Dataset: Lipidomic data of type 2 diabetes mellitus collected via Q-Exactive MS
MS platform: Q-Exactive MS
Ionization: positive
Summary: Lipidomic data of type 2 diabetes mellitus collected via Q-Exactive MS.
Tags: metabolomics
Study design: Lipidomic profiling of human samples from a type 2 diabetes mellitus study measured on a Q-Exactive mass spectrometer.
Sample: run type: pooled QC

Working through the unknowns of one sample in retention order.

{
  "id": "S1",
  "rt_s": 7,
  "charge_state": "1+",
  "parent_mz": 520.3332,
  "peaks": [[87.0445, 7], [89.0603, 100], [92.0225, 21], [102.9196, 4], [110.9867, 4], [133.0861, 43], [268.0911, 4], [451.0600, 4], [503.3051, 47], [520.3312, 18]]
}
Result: [M+NH4]+ of C22H46O12; best candidate, uncertain: undecaethylene glycol, OCCOCCOCCOCCOCCOCCOCCOCCOCCOCCOCCO. The call may need more than this one scan.
Ranked candidates for C22H46O12 [M+NH4]+: undecaethylene glycol, OCCOCCOCCOCCOCCOCCOCCOCCOCCOCCOCCO 56%; not listed 44%
Peak formulas, by exact mass: 87.0445 = C4H7O2+; 89.0603 = C4H9O2+; 133.0861 = C6H13O3+; 520.3312 = C22H50NO12+ (precursor)

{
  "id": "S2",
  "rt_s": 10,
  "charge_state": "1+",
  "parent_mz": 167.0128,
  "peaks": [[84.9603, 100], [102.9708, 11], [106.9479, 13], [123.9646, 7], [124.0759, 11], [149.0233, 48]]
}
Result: Reads as inorganic or metal-containing ion.

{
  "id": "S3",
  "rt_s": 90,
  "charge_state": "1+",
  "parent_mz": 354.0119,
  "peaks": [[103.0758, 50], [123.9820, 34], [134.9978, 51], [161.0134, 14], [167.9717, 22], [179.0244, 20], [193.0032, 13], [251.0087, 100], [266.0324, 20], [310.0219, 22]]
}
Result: Reads as iron adduct ion (FeC9H16NO10+).

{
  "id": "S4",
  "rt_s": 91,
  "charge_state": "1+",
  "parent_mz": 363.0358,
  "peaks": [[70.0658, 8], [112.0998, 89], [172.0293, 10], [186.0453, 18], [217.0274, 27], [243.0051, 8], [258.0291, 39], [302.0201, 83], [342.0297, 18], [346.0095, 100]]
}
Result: Ranked ion formulas (unconfirmed): C13H13N2NaO7P+ (score 0.49, explains 83%); C10H17KN2O8P+ (score 0.42, explains 83%); C14H13ClN2NaO6+ (score 0.09, explains 78%). Mass differences fit NH3 to 346.0095. Low-mass fragments fit 70.0658 C4H8N+.

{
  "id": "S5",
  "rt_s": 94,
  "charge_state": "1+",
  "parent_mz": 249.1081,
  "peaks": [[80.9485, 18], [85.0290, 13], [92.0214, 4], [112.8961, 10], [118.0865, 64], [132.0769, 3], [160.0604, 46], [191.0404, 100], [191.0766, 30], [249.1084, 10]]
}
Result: The ion is C9H17N2O6+. This scan alone may not settle the call. Much of the strong signal is not assigned to this ion.

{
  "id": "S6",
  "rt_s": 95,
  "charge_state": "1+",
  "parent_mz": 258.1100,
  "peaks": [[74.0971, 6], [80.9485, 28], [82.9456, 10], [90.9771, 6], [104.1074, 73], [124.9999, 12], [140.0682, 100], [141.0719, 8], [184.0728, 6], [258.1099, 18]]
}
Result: The ion is C8H21NO6P+. Much of the strong signal is not assigned to this ion.

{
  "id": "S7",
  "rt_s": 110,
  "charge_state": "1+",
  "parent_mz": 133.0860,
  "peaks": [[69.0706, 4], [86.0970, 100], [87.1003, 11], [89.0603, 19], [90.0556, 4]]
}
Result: Low-mass fragments fit 89.0603 C4H9O2+.

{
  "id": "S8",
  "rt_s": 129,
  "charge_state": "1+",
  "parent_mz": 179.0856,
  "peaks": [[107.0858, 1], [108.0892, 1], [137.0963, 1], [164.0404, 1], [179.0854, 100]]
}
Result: Tentative composition C14H11+.
